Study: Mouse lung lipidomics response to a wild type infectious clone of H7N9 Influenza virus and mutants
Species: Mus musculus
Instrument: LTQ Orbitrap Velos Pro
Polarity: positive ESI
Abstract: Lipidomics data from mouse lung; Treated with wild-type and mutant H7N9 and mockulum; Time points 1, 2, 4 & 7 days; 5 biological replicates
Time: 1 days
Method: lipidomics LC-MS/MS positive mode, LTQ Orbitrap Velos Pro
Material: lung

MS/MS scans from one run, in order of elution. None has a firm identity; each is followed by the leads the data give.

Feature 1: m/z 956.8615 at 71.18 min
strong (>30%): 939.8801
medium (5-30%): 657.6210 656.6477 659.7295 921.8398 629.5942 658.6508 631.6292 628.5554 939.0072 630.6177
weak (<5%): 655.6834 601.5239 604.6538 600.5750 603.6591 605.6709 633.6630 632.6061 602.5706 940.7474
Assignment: Best ion formula, uncertain: C61H114NO6+. Some main peaks are unassigned, so the spectrum may be mixed.

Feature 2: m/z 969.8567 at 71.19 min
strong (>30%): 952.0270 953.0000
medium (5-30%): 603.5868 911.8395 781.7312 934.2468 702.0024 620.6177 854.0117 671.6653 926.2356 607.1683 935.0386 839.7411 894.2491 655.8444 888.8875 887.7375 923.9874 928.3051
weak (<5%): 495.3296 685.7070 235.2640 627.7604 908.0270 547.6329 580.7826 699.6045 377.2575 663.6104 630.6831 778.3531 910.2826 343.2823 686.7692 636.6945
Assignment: Ion formula C61H113N2O6+; adduct and structure open. This ion alone may not settle the call. Some main peaks are unassigned, so the spectrum may be mixed.

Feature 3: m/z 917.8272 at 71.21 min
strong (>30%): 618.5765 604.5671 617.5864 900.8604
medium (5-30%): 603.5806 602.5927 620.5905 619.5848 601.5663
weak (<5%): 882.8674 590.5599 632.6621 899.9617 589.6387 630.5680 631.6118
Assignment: Best ion formula, uncertain: C57H109N2O6+. This ion alone may not settle the call.

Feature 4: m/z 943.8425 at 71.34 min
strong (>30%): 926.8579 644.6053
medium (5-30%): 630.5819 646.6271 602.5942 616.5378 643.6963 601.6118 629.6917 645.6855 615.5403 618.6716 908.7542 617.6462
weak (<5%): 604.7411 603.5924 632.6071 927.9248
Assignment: Best ion formula, uncertain: C59H111N2O6+. This ion alone may not settle the call.

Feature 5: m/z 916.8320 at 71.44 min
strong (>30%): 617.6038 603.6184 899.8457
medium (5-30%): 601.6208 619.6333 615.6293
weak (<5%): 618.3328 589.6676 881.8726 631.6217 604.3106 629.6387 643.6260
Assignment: Best ion formula, uncertain: C58H110NO6+. This scan alone may not settle the call.

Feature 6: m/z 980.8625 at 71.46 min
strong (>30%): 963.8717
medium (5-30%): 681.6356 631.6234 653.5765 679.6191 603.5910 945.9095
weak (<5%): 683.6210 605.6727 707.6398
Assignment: Ion formula C63H114NO6+; adduct and structure open. This scan alone may not settle the call. Some main peaks are unassigned, so the spectrum may be mixed.

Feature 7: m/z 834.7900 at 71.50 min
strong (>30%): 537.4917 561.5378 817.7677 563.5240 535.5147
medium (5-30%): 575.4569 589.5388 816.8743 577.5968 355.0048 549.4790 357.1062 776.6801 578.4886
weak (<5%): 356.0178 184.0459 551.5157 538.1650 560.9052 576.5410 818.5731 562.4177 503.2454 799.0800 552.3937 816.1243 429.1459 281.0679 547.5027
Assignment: Best ion formula, uncertain: C53H104NO5+.

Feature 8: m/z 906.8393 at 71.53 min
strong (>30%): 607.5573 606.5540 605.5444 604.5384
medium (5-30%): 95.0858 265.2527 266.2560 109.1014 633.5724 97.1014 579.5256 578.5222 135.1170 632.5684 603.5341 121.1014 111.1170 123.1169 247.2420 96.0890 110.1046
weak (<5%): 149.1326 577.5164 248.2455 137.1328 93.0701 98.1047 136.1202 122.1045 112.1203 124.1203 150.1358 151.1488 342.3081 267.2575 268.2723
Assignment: Best ion formula, uncertain: C57H110NO6+. What was isolated is the M+2 isotope of that ion. (p = 0.82)

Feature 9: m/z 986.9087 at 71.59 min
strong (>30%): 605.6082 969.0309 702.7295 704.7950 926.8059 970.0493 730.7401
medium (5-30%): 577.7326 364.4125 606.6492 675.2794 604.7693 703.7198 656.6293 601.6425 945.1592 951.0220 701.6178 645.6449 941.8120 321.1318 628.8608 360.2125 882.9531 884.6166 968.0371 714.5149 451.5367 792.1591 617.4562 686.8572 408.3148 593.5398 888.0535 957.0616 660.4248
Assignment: Best ion formula, uncertain: C63H120NO6+.

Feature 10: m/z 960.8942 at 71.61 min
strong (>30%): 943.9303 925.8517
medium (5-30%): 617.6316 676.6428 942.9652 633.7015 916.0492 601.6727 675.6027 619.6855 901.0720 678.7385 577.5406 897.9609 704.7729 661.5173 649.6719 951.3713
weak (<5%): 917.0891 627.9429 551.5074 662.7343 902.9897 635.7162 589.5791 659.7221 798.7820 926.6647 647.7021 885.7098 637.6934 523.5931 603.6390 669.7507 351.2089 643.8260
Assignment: Best ion formula, uncertain: C61H118NO6+.

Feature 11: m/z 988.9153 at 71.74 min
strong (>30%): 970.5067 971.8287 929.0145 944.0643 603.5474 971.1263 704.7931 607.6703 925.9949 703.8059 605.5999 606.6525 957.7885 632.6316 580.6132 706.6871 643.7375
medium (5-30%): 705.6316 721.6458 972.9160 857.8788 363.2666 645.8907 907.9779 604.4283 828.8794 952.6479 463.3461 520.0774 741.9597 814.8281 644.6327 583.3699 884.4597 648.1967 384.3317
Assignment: Best ion formula, uncertain: C63H120NO6+. What was isolated is the M+2 isotope of that ion.

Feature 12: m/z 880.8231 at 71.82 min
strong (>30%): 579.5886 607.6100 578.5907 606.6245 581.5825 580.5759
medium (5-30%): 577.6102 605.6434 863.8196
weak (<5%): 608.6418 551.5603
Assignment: Best ion formula, uncertain: C55H108NO6+. What was isolated is the M+2 isotope of that ion.

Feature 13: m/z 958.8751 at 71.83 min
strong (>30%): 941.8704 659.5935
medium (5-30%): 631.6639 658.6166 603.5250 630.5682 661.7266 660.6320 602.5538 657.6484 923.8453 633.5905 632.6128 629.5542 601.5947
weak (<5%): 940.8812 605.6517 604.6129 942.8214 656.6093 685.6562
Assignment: Best ion formula, uncertain: C61H116NO6+.

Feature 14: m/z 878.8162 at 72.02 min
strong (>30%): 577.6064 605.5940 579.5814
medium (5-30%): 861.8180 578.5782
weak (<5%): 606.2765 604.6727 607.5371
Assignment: Best ion formula, uncertain: C55H108NO6+. This scan alone may not settle the call.

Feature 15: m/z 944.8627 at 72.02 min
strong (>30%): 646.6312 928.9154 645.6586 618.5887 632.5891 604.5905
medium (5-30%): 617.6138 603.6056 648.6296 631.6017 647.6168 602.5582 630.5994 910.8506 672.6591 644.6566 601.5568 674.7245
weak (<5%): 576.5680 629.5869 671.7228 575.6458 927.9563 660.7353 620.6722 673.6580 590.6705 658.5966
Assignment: Best ion formula, uncertain: C60H114NO6+.

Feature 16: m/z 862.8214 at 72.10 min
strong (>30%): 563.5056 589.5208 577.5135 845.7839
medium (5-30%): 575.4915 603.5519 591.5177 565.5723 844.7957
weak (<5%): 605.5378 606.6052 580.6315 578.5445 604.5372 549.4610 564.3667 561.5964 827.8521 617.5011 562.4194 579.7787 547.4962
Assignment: Best ion formula, uncertain: C55H108NO5+. This scan alone may not settle the call.
